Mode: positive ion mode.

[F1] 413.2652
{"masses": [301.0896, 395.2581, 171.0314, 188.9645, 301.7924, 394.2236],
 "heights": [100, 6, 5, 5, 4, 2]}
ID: The ion is C24H38NaO4+. Another ion of the same compound would help confirm this. Much of the strong signal is not assigned to this ion. RT = 12.0 min

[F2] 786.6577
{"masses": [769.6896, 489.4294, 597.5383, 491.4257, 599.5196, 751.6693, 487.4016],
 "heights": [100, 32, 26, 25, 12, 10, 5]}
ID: The ion is C49H88NO6+. This scan alone may not settle the call. Much of the strong signal is not assigned to this ion. RT = 24.9 min

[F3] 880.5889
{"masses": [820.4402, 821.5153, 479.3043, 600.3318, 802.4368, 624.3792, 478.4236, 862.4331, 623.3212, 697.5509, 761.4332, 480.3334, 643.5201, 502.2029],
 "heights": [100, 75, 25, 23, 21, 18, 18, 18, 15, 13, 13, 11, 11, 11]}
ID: Best ion formula, uncertain: C45H87NO13P+. RT = 17.2 min

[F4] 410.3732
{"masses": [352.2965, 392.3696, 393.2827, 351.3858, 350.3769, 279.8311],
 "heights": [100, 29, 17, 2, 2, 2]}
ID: Formula candidates: C24H48N3O2+ (score 0.09, explains 33%). RT = 7.7 min

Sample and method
Organism or sample type: Homo sapiens
Preparation in this study: Modified Folch chloroform/methanol extraction of 25 µL plasma; reversed-phase CSH C18 LC with positive ESI on an LTQ Orbitrap Velos; Agilent 6560 IM-QTOF also used.
Study design: Plasma lipidomics of two patient cohorts sampled before and one hour after an intervention: exercise treadmill testing or a planned myocardial infarction. Each patient serves as their own control.
Material: plasma
Method: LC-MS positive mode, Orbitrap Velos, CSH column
Extract: modified Folch chloroform/methanol
Project: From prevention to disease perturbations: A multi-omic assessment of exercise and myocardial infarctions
